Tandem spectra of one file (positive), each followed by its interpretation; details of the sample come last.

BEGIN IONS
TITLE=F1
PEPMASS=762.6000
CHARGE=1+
184.031 100
185.023 23
186.020 8
663.493 16 C36H72O8P+ (loss of C6H13N)
762.608 3 C42H85NO8P+ (precursor)
END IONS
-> A weak lead: PC 34:0, C42H84NO8P, [M+H]+. Elutes at 57.8 min.

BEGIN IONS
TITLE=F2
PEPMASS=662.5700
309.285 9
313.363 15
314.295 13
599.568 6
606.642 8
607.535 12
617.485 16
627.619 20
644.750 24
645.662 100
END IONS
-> Tentative composition C41H76NO5+. This scan alone may not settle the call. Some main peaks are unassigned, so the spectrum may be mixed. Elutes at 57.8 min.

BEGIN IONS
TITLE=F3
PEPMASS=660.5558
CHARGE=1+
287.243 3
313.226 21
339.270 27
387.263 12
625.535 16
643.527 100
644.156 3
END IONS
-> The ion is C41H74NO5+. This scan alone may not settle the call. Elutes at 57.9 min.

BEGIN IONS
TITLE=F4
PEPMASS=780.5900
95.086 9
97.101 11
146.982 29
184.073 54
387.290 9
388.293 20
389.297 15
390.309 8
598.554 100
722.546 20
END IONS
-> Tentative composition C45H83NO7P+. Elutes at 58.1 min.

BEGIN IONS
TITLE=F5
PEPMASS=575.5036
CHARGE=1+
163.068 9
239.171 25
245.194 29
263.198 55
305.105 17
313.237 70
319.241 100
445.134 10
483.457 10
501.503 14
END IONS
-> The ion is C37H67O4+. This scan alone may not settle the call. Some main peaks are unassigned, so the spectrum may be mixed. Elutes at 58.1 min.

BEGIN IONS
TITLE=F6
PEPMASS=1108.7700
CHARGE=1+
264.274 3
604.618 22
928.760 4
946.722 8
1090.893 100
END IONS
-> Tentative composition C58H110NO18+. This scan alone may not settle the call. Some main peaks are unassigned, so the spectrum may be mixed. Elutes at 58.2 min.

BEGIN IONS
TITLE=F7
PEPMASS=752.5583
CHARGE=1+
361.295 28
364.278 20
389.344 9 C26H45O2+
392.281 100 C23H38NO4+
392.968 4
734.575 17
END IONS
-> A weak lead: PE O-38:5, C43H78NO7P, [M+H]+. Elutes at 58.2 min.

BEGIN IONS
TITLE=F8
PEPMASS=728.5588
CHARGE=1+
337.278 24 C24H35N+•
339.289 19 C21H39O3+
364.296 40 C19H43NO3P+
365.312 14
390.311 95
392.292 100 C20H43NO4P+
393.001 5
587.598 3
710.600 30
END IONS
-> Tentative composition C41H79NO7P+. This scan alone may not settle the call. Elutes at 58.2 min.

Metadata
Source: Mus musculus
Mass spectrometer: LTQ Orbitrap Velos
Sample: method: lipidomics LC-MS/MS positive mode, LTQ Orbitrap Velos; material: lung; time: 7 days
Study: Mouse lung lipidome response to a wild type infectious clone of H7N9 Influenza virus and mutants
